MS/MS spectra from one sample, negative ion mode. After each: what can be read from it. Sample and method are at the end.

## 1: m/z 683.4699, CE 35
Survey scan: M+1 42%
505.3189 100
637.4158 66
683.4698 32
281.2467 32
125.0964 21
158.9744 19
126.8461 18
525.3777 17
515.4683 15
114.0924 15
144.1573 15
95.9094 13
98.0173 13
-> Ion formula probably C38H67O10-. This ion alone may not settle the call. Some main peaks are unassigned, so the spectrum may be mixed. RT = 2.8 min

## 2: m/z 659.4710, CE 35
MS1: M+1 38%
613.3940 100
481.2975 98 C23H45O10-
255.2313 37 C16H31O2-
227.2001 35 C14H27O2-
480.2953 30
463.2874 16 C23H43O9-
375.2373 13 C19H35O7-
329.2310 8 C18H33O5-
376.2389 7
462.2845 7
311.2215 5 C18H31O4-
341.7856 3
327.2891 3
-> Ion formula probably C36H67O10-. RT = 2.8 min

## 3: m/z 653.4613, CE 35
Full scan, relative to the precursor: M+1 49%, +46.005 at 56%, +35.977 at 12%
125.0965 100 C8H13O-
653.4614 84 precursor
499.3625 64 C28H51O7-
255.2317 60 C16H31O2-
171.1019 41 C9H15O3-
415.2318 31 C21H35O8-
187.0965 25 C9H15O4-
97.0652 13 C6H9O-
261.1331 8 C12H21O6-
243.1224 7 C12H19O5-
336.9402 7
416.2717 7
214.9759 7
383.0446 7
-> Ion formula probably C37H65O9-. RT = 2.8 min

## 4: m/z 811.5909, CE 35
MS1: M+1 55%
811.5902 100 precursor
125.0963 19 C8H13O-
255.2313 16 C16H31O2-
187.0963 10 C9H15O4-
329.2314 9 C18H33O5-
499.3623 6 C28H51O7-
261.1327 5 C12H21O6-
573.3616 5 C30H53O10-
243.1222 4 C12H19O5-
171.1015 3 C9H15O3-
211.1325 1 C12H19O3-
97.0652 1 C6H9O-
311.2204 1 C18H31O4-
123.0808 1 C8H11O-
-> Likely formula C46H84O11 ([M-H]-, ion C46H83O11-). RT = 2.9 min

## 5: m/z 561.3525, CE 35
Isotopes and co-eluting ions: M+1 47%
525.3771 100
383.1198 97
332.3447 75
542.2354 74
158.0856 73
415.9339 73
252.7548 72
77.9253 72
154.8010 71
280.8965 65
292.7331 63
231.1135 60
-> Ion formula probably C30H54ClO7-. This ion alone may not settle the call. Some main peaks are unassigned, so the spectrum may be mixed. RT = 2.7 min

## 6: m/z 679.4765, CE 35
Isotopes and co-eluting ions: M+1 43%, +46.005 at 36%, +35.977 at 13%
679.4763 100 precursor
125.0965 94 C8H13O-
525.3779 50 C30H53O7-
281.2472 42 C18H33O2-
415.2315 34 C21H35O8-
187.0965 30 C9H15O4-
171.1018 25 C9H15O3-
255.2317 18 C16H31O2-
261.1335 14 C12H21O6-
499.3628 13 C28H51O7-
97.0653 11 C6H9O-
243.1229 9 C12H19O5-
99.0080 6 C4H3O3-
528.9490 6
-> Ion formula probably C39H67O9-. RT = 2.9 min

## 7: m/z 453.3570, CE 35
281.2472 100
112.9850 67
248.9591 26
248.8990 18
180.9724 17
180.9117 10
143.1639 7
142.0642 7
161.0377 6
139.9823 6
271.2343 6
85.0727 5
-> Ion formula probably C27H49O5-. This ion alone may not settle the call. Some main peaks are unassigned, so the spectrum may be mixed. The spectrum may be mixed. RT = 2.8 min

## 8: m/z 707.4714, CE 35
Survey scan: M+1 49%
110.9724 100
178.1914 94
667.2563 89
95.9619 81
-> Ion formula probably C38H66F3O8-. This ion alone may not settle the call. Some main peaks are unassigned, so the spectrum may be mixed. RT = 2.7 min

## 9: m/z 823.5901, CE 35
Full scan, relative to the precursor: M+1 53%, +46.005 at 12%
823.5904 100 precursor
281.2470 13 C18H33O2-
111.0806 9 C7H11O-
329.2315 8 C18H33O5-
173.0807 7 C8H13O4-
255.2313 5 C16H31O2-
155.1067 4 C9H15O2-
171.1016 4 C9H15O3-
511.3623 4 C29H51O7-
247.1174 3 C11H19O6-
229.1065 3 C11H17O5-
559.3463 3 C29H51O10-
211.1320 3 C12H19O3-
125.0963 3 C8H13O-
-> Likely formula C47H84O11 ([M-H]-, ion C47H83O11-). RT = 2.8 min

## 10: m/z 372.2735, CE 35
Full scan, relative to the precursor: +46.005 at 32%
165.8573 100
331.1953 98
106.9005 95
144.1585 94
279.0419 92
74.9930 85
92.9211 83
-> Ion formula probably C20H38NO5-. A better scan would help confirm this. Some main peaks are unassigned, so the spectrum may be mixed. RT = 2.7 min

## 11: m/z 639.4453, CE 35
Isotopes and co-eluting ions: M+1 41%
125.0964 100 C8H13O-
639.4468 69 precursor
255.2321 69 C16H31O2-
499.3639 41 C28H51O7-
401.2157 40 C20H33O8-
111.0811 38 C7H11O-
187.0966 26 C9H15O4-
485.3464 25 C27H49O7-
171.1021 23 C9H15O3-
278.9965 22
557.6207 21
396.1259 21
491.7752 21
311.0721 20
-> Ion formula probably C36H63O9-. RT = 2.7 min

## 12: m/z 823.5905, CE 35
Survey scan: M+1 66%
823.5908 100 precursor
255.2316 13 C16H31O2-
173.0809 9 C8H13O4-
559.3464 9 C29H51O10-
125.0966 8 C8H13O-
329.2320 7 C18H33O5-
171.1017 7 C9H15O3-
155.1068 7 C9H15O2-
111.0808 6 C7H11O-
790.8989 5
585.3613 5 C31H53O10-
281.2471 5 C18H33O2-
648.1681 4
442.0226 4
-> Likely formula C47H84O11 ([M-H]-, ion C47H83O11-). A better scan would help confirm this. RT = 2.7 min

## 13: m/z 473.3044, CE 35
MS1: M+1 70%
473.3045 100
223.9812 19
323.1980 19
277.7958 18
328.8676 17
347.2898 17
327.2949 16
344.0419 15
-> The ion is C32H41O3-. A better scan would help confirm this. RT = 2.7 min

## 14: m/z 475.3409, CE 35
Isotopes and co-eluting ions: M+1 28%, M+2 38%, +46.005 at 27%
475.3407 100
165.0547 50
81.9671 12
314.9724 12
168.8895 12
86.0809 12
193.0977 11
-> Ion formula probably C29H47O5-. A better scan would help confirm this. RT = 2.7 min

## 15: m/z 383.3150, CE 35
255.2318 100 C16H31O2-
145.0862 43 C7H13O3-
88.0848 15
301.2986 15
80.9247 14
-> Likely formula C23H44O4 ([M-H]-, ion C23H43O4-). The spectrum may be mixed. RT = 2.8 min

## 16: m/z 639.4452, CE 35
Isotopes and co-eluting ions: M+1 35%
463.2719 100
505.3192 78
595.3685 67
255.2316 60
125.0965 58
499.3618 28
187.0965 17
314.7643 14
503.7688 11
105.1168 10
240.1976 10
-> The ion is C36H63O9-. A better scan would help confirm this. Some main peaks are unassigned, so the spectrum may be mixed. RT = 2.8 min

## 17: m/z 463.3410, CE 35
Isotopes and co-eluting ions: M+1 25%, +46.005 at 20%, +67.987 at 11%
281.2472 100 C18H33O2-
421.3574 71
123.1161 26 C9H15-
95.0247 26
168.8857 23
-> The ion is C28H47O5-. Class: Prenol lipids. A better scan would help confirm this. RT = 2.7 min

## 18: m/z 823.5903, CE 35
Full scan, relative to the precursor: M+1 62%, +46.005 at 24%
823.5908 100 precursor
255.2318 15 C16H31O2-
111.0809 10 C7H11O-
281.2468 9 C18H33O2-
155.1067 9 C9H15O2-
125.0966 7 C8H13O-
171.1015 6 C9H15O3-
311.2220 6 C18H31O4-
559.3447 6 C29H51O10-
329.2317 5 C18H33O5-
336.4169 5
311.9662 5
768.1882 5
691.1857 5
-> Likely formula C47H84O11 ([M-H]-, ion C47H83O11-). A better scan would help confirm this. RT = 2.9 min

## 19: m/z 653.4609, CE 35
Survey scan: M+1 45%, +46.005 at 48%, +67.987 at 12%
653.4603 100 precursor
125.0966 34 C8H13O-
255.2325 27 C16H31O2-
281.2477 21 C18H33O2-
560.1202 19
326.7808 17
115.0761 17 C6H11O2-
87.1022 15
462.4550 15
105.9638 14
97.9408 14
145.0857 13 C7H13O3-
118.0925 13
-> Ion formula probably C37H65O9-. RT = 2.7 min

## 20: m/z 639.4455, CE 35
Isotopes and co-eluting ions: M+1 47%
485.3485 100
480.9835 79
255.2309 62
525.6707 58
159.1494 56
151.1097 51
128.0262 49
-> The ion is C36H63O9-. A better scan would help confirm this. Some main peaks are unassigned, so the spectrum may be mixed. RT = 2.9 min

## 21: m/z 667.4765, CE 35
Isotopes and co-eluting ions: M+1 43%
667.4771 100 precursor
125.0964 84 C8H13O-
281.2471 58 C18H33O2-
525.3779 36 C30H53O7-
159.1018 30 C8H15O3-
187.0967 20 C9H15O4-
403.2321 18 C20H35O8-
243.1221 14 C12H19O5-
261.1336 11 C12H21O6-
97.0654 6 C6H9O-
353.8140 6
141.1146 5
-> Ion formula probably C38H67O9-. RT = 2.8 min

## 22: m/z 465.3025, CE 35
465.3023 100 precursor
96.9594 20 HO4S-
281.2470 5 C18H33O2-
333.0714 4
146.8466 3
365.3592 2
456.1067 2
177.0944 2 C8H17O2S-
-> [M-H]- of C27H46O4S; a weak lead is cholesterol sulfate, CC(C)CCCC(C)C1CCC2C3CC=C4CC(OS(=O)(=O)O)CCC4(C)C3CCC12C or something close to it. Class: Steroids and steroid derivatives. RT = 2.9 min.
Candidates for C27H46O4S [M-H]-, with the chance of each: 0.47 cholesterol sulfate, CC(C)CCCC(C)C1CCC2C3CC=C4CC(OS(=O)(=O)O)CCC4(C)C3CCC12C; 0.53 other

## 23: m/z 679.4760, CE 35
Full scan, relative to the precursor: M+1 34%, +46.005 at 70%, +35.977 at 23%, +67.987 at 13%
525.3791 100 C30H53O7-
115.0758 94 C6H11O2-
679.4781 76 precursor
281.2468 70 C18H33O2-
125.0965 62 C8H13O-
559.5277 41
334.1480 37
345.0094 36
632.4863 35
386.1553 35
354.3435 35
112.0637 32
81.9742 31
326.9482 31
-> Ion formula probably C39H67O9-. RT = 2.8 min

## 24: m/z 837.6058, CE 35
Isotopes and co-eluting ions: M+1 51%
837.6052 100 precursor
281.2469 19 C18H33O2-
125.0964 17 C8H13O-
329.2314 13 C18H33O5-
187.0964 13 C9H15O4-
573.3621 6 C30H53O10-
525.3773 5 C30H53O7-
261.1327 4 C12H21O6-
255.2314 3 C16H31O2-
243.1223 2 C12H19O5-
171.1016 2 C9H15O3-
93.0701 2 C7H9-
211.1328 2 C12H19O3-
229.1433 2 C12H21O4-
-> Likely formula C48H86O11 ([M-H]-, ion C48H85O11-). RT = 2.8 min

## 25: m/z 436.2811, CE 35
436.2815 100 precursor
196.0371 27 C5H11NO5P-
239.2363 15 C16H31O-
140.0115 13 C2H7NO4P-
167.0035 13
185.2066 12
-> Ion formula probably C21H43NO6P-. A better scan would help confirm this. RT = 2.7 min

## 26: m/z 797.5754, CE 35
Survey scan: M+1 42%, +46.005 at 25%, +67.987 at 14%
797.5748 100 precursor
255.2313 17 C16H31O2-
111.0807 13 C7H11O-
173.0807 9 C8H13O4-
465.3058 6 C23H45O9-
329.2316 6 C18H33O5-
485.3461 5 C27H49O7-
247.1172 4 C11H19O6-
559.3486 4 C29H51O10-
779.5637 4 C45H79O10- loss of H2O
281.1971 3 C13H29O6-
172.9687 3
281.2466 3 C18H33O2-
238.8840 3
-> Ion formula probably C45H81O11-. RT = 2.8 min

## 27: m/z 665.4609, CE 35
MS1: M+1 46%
665.4620 100 precursor
125.0965 70 C8H13O-
281.2472 53 C18H33O2-
401.2155 31 C20H33O8-
111.0810 25 C7H11O-
171.1019 24 C9H15O3-
525.3763 23 C30H53O7-
255.2320 19 C16H31O2-
187.0970 15 C9H15O4-
311.0538 11
241.0934 11 C8H17O8-
86.0397 11
95.0645 10
84.9196 10
-> Ion formula probably C38H65O9-. RT = 2.8 min

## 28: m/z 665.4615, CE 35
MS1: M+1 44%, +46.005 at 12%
665.4608 100 precursor
281.2472 86 C18H33O2-
125.0965 44 C8H13O-
401.2162 33 C20H33O8-
171.1014 28 C9H15O3-
111.0811 27 C7H11O-
254.7314 26
155.8822 23
193.8458 22
-> Ion formula probably C38H65O9-. RT = 2.9 min

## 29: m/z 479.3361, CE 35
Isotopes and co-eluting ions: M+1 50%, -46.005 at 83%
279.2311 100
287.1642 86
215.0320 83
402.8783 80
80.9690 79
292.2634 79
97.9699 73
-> Ion formula probably C28H47O6-. A better scan would help confirm this. Some main peaks are unassigned, so the spectrum may be mixed. RT = 2.7 min

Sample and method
Source: Homo sapiens
Mass spectrometer: Obitrap ID-X Tribrid
Method: HILIC, negative ESI, metabolomics
Material: tibial bone
Clinical group: deceased body donor
Time: 2-10 days (fresh, pre-placement)
Decomposition stage: Fresh
Project: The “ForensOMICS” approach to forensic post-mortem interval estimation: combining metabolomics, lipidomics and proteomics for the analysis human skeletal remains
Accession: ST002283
